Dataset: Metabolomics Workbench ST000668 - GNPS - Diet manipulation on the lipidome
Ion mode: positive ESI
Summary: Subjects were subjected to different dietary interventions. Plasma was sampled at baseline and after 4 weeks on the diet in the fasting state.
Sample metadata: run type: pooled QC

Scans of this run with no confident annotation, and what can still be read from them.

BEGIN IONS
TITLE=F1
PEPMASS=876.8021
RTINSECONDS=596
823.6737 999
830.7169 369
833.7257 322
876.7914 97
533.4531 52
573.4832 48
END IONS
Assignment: Tentative composition C55H106NO6+. A better scan would help confirm this. Much of the strong signal is not assigned to this ion.

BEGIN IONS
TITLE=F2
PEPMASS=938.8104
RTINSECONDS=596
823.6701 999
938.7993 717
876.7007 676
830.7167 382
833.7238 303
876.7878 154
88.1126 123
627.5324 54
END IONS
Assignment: Tentative composition C60H108NO6+. A better scan would help confirm this.

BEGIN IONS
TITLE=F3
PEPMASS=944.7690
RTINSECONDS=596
944.7645 999 C61H102NO6+ (precursor)
823.6732 116
938.7979 112
599.4995 97 C39H67O4+
876.7011 94 C56H94NO6+ loss of C5H8
623.4990 54 C41H67O4+
647.4987 46 C43H67O4+
833.7261 41 C55H95NO4+•
830.7171 40
927.7352 39
END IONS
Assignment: Composition C61H102NO6+; not identified further. Class: Glycerolipids. (p = 0.97)
